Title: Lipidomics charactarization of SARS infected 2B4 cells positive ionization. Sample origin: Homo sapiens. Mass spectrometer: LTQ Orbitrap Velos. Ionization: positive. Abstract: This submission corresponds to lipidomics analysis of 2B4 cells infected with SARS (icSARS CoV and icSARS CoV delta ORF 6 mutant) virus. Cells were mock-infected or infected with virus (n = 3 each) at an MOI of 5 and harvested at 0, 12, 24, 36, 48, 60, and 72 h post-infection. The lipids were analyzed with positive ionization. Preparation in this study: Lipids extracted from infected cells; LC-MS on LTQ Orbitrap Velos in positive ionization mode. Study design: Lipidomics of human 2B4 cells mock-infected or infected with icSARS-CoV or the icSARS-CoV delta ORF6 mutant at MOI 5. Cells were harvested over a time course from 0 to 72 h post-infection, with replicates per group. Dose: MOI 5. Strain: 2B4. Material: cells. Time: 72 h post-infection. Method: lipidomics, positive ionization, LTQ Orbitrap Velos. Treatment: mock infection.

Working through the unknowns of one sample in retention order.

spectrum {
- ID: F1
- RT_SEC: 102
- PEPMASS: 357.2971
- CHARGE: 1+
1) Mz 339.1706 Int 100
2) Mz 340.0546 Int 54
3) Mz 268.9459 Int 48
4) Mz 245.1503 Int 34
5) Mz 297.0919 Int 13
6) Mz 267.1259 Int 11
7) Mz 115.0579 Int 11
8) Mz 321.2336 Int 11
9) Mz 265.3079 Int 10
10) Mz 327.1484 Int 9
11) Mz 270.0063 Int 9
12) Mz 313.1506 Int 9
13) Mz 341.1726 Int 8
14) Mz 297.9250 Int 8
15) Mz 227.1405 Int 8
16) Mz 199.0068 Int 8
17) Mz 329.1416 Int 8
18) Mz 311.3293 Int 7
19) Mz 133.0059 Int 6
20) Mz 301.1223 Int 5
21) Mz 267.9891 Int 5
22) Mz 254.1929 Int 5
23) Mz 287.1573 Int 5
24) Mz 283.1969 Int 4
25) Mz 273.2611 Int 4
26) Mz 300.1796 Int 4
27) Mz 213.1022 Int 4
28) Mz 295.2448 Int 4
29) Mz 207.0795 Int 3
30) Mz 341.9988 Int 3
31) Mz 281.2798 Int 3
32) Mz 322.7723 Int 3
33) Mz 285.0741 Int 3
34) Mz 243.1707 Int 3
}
Ion formula probably C21H41O4+. A better scan would help confirm this. Some main peaks are unassigned, so the spectrum may be mixed.

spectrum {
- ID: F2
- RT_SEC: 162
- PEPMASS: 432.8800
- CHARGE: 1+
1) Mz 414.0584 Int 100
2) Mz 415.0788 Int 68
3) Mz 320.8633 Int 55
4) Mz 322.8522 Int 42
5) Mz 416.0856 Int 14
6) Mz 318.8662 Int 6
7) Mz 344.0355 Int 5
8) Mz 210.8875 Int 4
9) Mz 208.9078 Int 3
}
Likely inorganic or metal-containing ion. A better scan would help confirm this.

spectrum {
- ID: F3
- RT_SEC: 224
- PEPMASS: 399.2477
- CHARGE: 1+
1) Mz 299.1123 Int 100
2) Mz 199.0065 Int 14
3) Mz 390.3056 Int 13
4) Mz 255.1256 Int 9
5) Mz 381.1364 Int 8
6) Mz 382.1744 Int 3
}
The ion is C18H40O7P+. A better scan would help confirm this. Some main peaks are unassigned, so the spectrum may be mixed.

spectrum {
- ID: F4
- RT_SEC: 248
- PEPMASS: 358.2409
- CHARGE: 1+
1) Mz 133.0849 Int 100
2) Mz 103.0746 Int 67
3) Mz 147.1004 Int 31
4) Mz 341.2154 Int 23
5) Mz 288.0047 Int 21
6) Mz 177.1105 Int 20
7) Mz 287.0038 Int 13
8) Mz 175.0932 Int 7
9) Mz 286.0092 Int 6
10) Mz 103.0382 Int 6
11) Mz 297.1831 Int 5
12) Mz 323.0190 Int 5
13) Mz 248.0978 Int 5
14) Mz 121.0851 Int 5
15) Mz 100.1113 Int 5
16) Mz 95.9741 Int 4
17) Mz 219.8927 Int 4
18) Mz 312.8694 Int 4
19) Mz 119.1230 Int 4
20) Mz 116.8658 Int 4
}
Tentatively COCCOCCOCCOCCOCCOCCOCCO (C15H32O8, [M+NH4]+).
Chance of each structure for C15H32O8 [M+NH4]+: COCCOCCOCCOCCOCCOCCOCCO, p=0.63; none of these, p=0.37
Peak formulas, by exact mass: 103.0382: C4H7O3+; 103.0746: C5H11O2+; 121.0851: C5H13O3+; 133.0849: C6H13O3+; 147.1004: C7H15O3+; 177.1105: C8H17O4+ (loss of C7H19NO4); 341.2154: C15H33O8+ (loss of NH3)

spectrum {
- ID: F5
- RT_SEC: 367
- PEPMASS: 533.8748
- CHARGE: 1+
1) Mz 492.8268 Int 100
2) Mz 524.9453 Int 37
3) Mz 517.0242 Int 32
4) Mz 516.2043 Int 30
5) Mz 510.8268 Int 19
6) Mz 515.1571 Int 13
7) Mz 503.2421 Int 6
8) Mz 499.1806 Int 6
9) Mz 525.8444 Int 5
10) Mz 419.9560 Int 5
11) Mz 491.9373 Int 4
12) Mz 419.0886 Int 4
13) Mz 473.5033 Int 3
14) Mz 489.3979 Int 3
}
Likely inorganic or metal-containing ion. A better scan would help confirm this.

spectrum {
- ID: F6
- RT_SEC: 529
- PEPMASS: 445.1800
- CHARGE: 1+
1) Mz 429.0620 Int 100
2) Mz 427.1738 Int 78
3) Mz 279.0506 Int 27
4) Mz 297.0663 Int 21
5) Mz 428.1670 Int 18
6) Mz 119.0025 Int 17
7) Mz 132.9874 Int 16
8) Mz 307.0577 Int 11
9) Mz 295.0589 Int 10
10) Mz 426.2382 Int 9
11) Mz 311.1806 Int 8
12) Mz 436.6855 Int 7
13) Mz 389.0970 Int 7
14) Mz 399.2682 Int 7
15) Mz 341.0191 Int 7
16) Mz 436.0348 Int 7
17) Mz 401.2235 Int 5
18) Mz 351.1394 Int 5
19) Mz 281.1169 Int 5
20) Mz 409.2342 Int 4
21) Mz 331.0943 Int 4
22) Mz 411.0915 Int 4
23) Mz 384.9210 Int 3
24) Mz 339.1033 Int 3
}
Ion formula probably C22H30NaO8+. Some main peaks are unassigned, so the spectrum may be mixed.

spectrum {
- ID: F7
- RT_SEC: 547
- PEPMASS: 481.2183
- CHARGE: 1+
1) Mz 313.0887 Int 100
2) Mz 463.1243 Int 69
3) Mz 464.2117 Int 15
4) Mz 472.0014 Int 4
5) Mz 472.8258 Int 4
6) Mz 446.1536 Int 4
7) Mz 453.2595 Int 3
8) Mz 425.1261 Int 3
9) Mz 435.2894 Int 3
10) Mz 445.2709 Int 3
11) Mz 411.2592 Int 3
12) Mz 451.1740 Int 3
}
The ion is C28H33O7+. A better scan would help confirm this. Some main peaks are unassigned, so the spectrum may be mixed.

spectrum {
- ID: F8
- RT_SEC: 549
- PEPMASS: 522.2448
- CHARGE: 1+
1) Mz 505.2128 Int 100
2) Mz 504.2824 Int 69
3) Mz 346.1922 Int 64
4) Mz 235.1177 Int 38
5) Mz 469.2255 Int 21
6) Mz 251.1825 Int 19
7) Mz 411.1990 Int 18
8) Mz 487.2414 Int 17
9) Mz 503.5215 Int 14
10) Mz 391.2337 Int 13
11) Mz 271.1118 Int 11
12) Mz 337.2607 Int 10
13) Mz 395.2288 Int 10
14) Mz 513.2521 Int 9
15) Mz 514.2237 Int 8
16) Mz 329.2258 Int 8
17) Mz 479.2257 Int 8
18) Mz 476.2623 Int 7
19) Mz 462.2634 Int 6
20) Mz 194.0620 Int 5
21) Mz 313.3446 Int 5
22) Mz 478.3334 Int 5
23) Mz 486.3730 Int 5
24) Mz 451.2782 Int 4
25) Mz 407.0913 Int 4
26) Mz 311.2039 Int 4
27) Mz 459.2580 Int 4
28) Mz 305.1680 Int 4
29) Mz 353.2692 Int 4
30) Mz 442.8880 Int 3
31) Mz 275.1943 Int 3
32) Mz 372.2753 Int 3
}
Ion formula probably C30H36NO7+. Another ion of the same compound would help confirm this.

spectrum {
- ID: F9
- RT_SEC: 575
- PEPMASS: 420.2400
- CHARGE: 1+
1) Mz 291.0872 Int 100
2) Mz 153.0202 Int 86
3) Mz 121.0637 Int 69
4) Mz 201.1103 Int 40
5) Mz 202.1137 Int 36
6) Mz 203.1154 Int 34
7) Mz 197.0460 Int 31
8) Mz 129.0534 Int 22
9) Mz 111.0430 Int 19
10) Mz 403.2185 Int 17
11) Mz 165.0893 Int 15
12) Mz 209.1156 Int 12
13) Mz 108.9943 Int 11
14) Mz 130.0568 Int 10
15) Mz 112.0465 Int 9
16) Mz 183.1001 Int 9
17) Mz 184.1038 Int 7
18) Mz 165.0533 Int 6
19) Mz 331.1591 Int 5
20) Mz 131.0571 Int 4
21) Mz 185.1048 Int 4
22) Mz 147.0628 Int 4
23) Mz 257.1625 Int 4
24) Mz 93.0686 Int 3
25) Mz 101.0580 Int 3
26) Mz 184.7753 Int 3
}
[M+NH4]+ of C20H34O6S; a weak lead is entsufon, CC(C)(C)CC(C)(C)c1ccc(OCCOCCOCCS(=O)(=O)O)cc1 or something close to it. Likely class: Benzene and substituted derivatives.
Chance of each structure for C20H34O6S [M+NH4]+: entsufon, CC(C)(C)CC(C)(C)c1ccc(OCCOCCOCCS(=O)(=O)O)cc1, p=0.45; none of these, p=0.55
Peak formulas, by exact mass: 108.9943: C2H5O3S+; 111.0430: C6H7O2+; 121.0637: C8H9O+; 129.0534: C6H9O3+; 153.0202: C4H9O4S+; 165.0533: C9H9O3+; 165.0893: C10H13O2+; 183.1001: C10H15O3+; 197.0460: C6H13O5S+; 201.1103: C10H17O4+; 209.1156: C12H17O3+; 291.0872: C12H19O6S+ (loss of C8H19N)

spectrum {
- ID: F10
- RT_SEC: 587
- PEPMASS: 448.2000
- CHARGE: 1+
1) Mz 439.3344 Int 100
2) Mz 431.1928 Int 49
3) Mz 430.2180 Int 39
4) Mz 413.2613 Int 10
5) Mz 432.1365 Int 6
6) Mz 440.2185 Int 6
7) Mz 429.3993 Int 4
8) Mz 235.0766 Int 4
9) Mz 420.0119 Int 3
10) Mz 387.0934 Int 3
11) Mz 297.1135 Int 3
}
Ion formula probably C24H31O8+. The selected precursor is its M+1 isotope peak.

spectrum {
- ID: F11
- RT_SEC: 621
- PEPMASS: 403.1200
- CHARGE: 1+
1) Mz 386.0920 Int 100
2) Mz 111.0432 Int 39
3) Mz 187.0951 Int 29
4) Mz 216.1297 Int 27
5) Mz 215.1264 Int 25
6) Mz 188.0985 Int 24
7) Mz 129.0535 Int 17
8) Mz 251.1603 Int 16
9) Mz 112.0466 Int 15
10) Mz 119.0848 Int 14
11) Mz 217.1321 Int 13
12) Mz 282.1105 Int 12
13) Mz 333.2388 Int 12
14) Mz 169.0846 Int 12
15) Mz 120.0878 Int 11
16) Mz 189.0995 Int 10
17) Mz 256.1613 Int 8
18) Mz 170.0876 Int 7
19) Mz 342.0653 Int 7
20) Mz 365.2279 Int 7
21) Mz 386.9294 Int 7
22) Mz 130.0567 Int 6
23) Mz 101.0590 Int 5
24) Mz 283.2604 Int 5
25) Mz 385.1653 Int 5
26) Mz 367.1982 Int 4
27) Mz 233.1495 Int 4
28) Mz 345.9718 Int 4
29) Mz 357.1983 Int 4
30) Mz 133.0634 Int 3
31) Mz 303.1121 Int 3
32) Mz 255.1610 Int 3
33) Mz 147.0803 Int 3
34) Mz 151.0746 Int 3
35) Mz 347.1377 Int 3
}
Small ions: 129.0535 C6H9O3+, 119.0848 C9H11+, 111.0432 C6H7O2+. Formula candidates: C17H22F2N2O5P+, score 0.20.

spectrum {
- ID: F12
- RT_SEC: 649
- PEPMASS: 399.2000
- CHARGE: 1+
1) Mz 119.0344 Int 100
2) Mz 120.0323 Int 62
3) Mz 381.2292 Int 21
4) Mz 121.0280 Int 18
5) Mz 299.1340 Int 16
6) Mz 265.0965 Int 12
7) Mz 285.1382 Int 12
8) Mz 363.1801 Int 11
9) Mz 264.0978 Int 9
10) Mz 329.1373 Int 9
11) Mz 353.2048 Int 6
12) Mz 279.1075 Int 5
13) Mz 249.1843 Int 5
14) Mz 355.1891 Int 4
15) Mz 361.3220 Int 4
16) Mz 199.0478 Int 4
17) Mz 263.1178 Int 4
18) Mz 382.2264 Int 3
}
Mass differences fit 2 H2O to 363.1801. Small ions: 119.0344 C5H3N4+.

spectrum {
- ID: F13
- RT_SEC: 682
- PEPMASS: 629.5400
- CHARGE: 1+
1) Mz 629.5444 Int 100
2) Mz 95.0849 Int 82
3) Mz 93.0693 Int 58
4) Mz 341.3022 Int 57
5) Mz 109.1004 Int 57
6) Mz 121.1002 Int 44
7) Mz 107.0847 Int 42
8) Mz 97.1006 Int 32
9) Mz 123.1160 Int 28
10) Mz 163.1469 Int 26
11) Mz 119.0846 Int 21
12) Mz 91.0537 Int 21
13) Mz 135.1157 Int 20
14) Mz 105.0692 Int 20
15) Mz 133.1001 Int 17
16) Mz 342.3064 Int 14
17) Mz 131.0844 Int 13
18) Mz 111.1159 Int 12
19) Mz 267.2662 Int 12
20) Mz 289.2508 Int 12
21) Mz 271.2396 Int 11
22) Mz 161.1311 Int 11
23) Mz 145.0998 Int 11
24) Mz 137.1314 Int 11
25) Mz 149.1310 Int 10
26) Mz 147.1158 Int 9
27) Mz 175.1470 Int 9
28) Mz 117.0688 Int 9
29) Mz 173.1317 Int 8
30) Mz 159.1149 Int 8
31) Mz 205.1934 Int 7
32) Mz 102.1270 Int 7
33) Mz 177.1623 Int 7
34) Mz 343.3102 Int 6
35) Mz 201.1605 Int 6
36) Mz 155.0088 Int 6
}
Small ions: 173.1317 C13H17+, 163.1469 C12H19+, 161.1311 C12H17+, 149.1310 C11H17+, 147.1158 C11H15+, 145.0998 C11H13+, 137.1314 C10H17+, 135.1157 C10H15+, 133.1001 C10H13+, 131.0844 C10H11+, 123.1160 C9H15+, 121.1002 C9H13+, 119.0846 C9H11+, 117.0688 C9H9+, 111.1159 C8H15+, 109.1004 C8H13+, 107.0847 C8H11+, 105.0692 C8H9+, 102.1270 C6H16N+, 97.1006 C7H13+, 95.0849 C7H11+, 93.0693 C7H9+, 91.0537 C7H7+. Formula candidates: C36H73N2O6+, score 0.48.

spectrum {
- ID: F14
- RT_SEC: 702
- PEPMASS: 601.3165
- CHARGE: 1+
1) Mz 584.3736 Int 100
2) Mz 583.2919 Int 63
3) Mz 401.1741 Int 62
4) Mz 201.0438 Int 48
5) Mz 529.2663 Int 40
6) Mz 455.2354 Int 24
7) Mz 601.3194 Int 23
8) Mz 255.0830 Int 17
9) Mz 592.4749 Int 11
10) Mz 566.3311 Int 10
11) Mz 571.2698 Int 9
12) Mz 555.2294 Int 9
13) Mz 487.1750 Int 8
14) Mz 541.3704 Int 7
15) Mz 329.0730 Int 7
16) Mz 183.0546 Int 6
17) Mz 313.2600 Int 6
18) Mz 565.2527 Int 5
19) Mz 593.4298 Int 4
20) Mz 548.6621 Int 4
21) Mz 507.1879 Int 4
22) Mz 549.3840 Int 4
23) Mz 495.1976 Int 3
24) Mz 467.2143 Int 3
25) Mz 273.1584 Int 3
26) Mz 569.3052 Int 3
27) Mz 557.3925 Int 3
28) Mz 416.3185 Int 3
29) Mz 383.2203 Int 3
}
The ion is C30H49O12+. A better scan would help confirm this. Some main peaks are unassigned, so the spectrum may be mixed.

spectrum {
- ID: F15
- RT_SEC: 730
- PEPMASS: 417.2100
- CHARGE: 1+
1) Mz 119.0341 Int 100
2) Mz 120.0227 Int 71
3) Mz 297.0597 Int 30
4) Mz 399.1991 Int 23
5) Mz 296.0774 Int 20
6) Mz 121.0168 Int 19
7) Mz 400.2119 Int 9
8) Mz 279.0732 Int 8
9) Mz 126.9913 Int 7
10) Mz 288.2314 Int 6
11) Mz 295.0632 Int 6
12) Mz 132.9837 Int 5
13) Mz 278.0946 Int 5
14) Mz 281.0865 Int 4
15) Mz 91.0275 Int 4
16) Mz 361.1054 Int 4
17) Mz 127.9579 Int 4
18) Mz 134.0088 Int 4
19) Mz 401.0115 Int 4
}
Ion formula probably C21H29N4O5+.

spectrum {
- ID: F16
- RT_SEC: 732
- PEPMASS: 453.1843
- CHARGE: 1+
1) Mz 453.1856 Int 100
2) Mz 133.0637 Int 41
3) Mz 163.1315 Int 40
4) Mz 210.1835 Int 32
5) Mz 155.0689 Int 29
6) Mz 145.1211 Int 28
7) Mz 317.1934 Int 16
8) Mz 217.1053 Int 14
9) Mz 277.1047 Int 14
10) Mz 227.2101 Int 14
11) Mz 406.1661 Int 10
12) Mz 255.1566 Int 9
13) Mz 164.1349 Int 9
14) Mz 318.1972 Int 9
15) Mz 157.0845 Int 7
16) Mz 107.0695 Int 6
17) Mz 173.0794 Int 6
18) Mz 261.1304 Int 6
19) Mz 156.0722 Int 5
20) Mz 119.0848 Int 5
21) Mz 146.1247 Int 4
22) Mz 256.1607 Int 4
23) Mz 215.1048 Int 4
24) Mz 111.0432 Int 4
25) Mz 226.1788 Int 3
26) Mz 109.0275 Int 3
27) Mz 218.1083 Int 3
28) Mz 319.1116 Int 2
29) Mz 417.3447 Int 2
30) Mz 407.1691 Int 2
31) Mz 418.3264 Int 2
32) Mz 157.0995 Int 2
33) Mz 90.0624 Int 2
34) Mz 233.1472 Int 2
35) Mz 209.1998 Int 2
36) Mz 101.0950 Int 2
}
Small ions: 163.1315 C8H19O3+, 157.0995 C12H13+, 157.0845 C8H13O3+, 155.0689 C8H11O3+, 145.1211 C8H17O2+, 119.0848 C9H11+, 111.0432 C6H7O2+, 109.0275 C6H5O2+, 107.0695 C4H11O3+. Formula candidates: C21H29N2O9+, score 0.10.
